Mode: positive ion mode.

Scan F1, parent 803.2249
151.037 ... 5 C6H8NaO3+
251.056 ... 12 C12H11O6+
413.106 ... 100
414.107 ... 20
415.107 ... 4
-> C32H44NaO22+; most likely C16H22O11 as [2M+Na]+. No structure assigned. This ion alone may not settle the call. Retention time: 2.5 min.

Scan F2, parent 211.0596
91.057 ... 11
95.011 ... 4
95.048 ... 13 C6H7O+
105.041 ... 8
119.046 ... 4
123.043 ... 9 C7H7O2+ (loss of C3H4O3)
147.044 ... 7 C9H7O2+ (loss of CH2O2 + H2O)
151.038 ... 100 C8H7O3+ (loss of C2H4O2)
152.042 ... 6
-> Best ion formula, uncertain: C10H11O5+. Retention time: 2.5 min.

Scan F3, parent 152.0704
80.050 ... 4 C5H6N+ (loss of C3H4O2)
92.050 ... 6 C6H6N+ (loss of C2H4O2)
93.058 ... 13 C6H7N+•
106.065 ... 8 C7H8N+ (loss of CH2O2)
108.080 ... 4
124.074 ... 11
137.047 ... 100 C7H7NO2+•
138.051 ... 8
152.070 ... 49 precursor
-> [M+H]+ of C8H9NO2; best candidate, uncertain: 4-(Methylamino)benzoic acid, CNc1ccc(C(=O)O)cc1. Likely class: Benzene and substituted derivatives. Retention time: 0.5 min.
Possible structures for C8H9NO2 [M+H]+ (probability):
- 55% 4-(Methylamino)benzoic acid, CNc1ccc(C(=O)O)cc1
- 9% 3-(methylamino)benzoic acid, CNc1cccc(C(=O)O)c1
- 9% 2-ethylisonicotinic acid, CCc1cc(C(=O)O)ccn1
- 27% other

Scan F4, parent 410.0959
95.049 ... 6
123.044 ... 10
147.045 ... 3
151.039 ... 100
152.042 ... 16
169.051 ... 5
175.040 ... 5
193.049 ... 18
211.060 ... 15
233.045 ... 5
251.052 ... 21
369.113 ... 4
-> Candidate ion formulas, none certain: C13H21N3O10P+ (93% of fragment height). Fragments with one fitting formula: 123.044 C7H7O2+. Retention time: 2.4 min.

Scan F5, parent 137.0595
65.040 ... 9
91.055 ... 100 C7H7+ (loss of CH2O2)
92.058 ... 12
119.050 ... 11 C8H7O+ (loss of H2O)
137.060 ... 5 precursor
-> C8H9O2+; most likely C8H8O2 as [M+H]+. No structure assigned. Retention time: 3.7 min.
Possible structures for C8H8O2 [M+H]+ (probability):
- 16% 3,4-Dihydroxystyrene, C=Cc1ccc(O)c(O)c1
- 4% 2-hydroxy-3-methylcyclohepta-2,4,6-trien-1-one, Cc1ccccc(=O)c1O
- 3% 2'-Hydroxyacetophenone, CC(=O)c1ccccc1O
- 3% Phenylacetic acid, O=C(O)Cc1ccccc1
- 74% other

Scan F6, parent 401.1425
114.104 ... 6
223.134 ... 5
239.088 ... 55 C10H16NaO5+
286.106 ... 5
383.133 ... 26 C16H24NaO9+ (loss of H2O)
401.142 ... 100 precursor
-> Best ion formula, uncertain: C16H26NaO10+. Retention time: 3.2 min.

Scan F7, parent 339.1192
150.054 ... 52 C8H8NO2+
164.071 ... 100 C9H10NO2+
165.076 ... 12
182.083 ... 8
190.087 ... 11
233.091 ... 8 C12H13N2O3+
235.109 ... 38 C12H15N2O3+
236.113 ... 9
261.085 ... 7 C13H13N2O4+ (loss of C2H6O3)
262.069 ... 14
265.082 ... 30 C12H13N2O5+ (loss of C3H6O2)
279.097 ... 46 C13H15N2O5+ (loss of C2H4O2)
280.102 ... 15
291.173 ... 8
-> C15H19N2O7+; most likely C15H18N2O7 as [M+H]+. No structure assigned. Retention time: 3.5 min.

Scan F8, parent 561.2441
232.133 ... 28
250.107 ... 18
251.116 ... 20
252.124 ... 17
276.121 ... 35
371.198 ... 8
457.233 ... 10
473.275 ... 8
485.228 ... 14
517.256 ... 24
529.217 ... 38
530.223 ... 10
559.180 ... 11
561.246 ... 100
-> Precursor loses CH4O to 529.217, CO2 to 517.256. Retention time: 3.7 min.

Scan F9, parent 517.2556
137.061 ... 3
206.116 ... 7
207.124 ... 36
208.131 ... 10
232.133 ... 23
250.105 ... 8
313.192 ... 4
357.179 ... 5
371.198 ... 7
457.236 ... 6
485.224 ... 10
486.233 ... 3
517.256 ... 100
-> Precursor loses C2H4O2 to 457.236, C6H10O4 to 371.198. Retention time: 3.9 min.

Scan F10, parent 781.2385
123.042 ... 4
151.038 ... 82 C8H7O3+
152.043 ... 5
193.049 ... 29 C10H9O4+
194.053 ... 4
211.060 ... 100 C10H11O5+
212.063 ... 8
229.070 ... 45 C10H13O6+
230.074 ... 6
-> Best ion formula, uncertain: C32H45O22+. Retention time: 2.5 min.
Possible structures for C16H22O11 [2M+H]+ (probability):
- 14% Secologanoside 7-methyl ester, C=CC1C(OC2OC(CO)C(O)C(O)C2O)OC=C(C(=O)O)C1CC(=O)O
- 86% other

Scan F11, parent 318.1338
118.065 ... 9 C8H8N+
120.079 ... 8
136.075 ... 8 C8H10NO+
146.060 ... 11 C9H8NO+
152.075 ... 3
164.070 ... 100 C9H10NO2+
165.075 ... 9
270.078 ... 14
284.091 ... 4
286.108 ... 18 C16H16NO4+ (loss of CH4O)
287.108 ... 4
300.120 ... 11
301.121 ... 4
318.133 ... 82 precursor
-> C17H20NO5+; most likely C17H19NO5 as [M+H]+. No structure assigned. Retention time: 0.8 min.

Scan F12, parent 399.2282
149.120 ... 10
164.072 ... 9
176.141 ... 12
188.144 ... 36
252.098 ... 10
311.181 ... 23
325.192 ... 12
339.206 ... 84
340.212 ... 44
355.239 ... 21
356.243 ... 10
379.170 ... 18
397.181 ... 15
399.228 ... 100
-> Precursor loses CO2 to 355.239, C2H4O2 to 339.206. Retention time: 3.5 min.

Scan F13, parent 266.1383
106.066 ... 6 C7H8N+
120.077 ... 5
121.089 ... 4
137.046 ... 7
152.033 ... 3
152.070 ... 100 C8H10NO2+
153.071 ... 17
266.138 ... 25 precursor
-> Best ion formula, uncertain: C14H20NO4+. Retention time: 3.1 min.

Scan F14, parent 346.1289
106.065 ... 5 C7H8N+
114.104 ... 7
123.044 ... 5 C7H7O2+
137.057 ... 5
150.054 ... 100 C8H8NO2+
151.060 ... 11
164.070 ... 7 C9H10NO2+
205.037 ... 5
256.059 ... 9 C14H10NO4+ (loss of C4H10O2)
268.096 ... 12 C16H14NO3+ (loss of C2H6O3)
286.107 ... 41 C16H16NO4+ (loss of C2H4O2)
287.115 ... 7
312.117 ... 6
346.128 ... 6 precursor
-> C18H20NO6+; most likely C18H19NO6 as [M+H]+. No structure assigned. Retention time: 3.6 min.

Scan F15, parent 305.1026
211.077 ... 12
213.091 ... 12 C14H13O2+ (loss of C2H4O4)
229.090 ... 19
231.066 ... 100 C13H11O4+ (loss of C3H6O2)
232.069 ... 12
233.081 ... 25 C13H13O4+ (loss of C3H4O2)
241.088 ... 25
255.065 ... 14 C15H11O4+ (loss of CH6O2)
256.074 ... 15 C15H12O4+•
259.096 ... 38 C15H15O4+ (loss of CH2O2)
269.081 ... 28 C16H13O4+ (loss of 2 H2O)
271.097 ... 15
287.093 ... 15 C16H15O5+ (loss of H2O)
305.103 ... 22 precursor
-> [M+H]+ of C16H16O6; best candidate, uncertain: Protosappanin B, OCC1(O)COc2cc(O)ccc2-c2cc(O)c(O)cc2C1. Retention time: 3.4 min.
Possible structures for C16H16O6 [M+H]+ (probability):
- 55% Protosappanin B, OCC1(O)COc2cc(O)ccc2-c2cc(O)c(O)cc2C1
- 13% Dactylarin, COc1cc(O)c2c(c1)C(=O)C1=C(CC(O)C(C)(O)C1)C2=O
- 32% other

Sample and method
Source given for the study: food fermentation metagenome
Acquired on: maXis
Preparation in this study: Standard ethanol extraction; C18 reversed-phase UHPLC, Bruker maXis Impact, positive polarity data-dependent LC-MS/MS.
Run details: food description: black olives, pitted, extra large; extract: ethanol; material: Olives_black; method: maXis Impact, C18 RP-UHPLC, positive mode LC-MS/MS
Study: GFOP - Food - Plate4 fermented
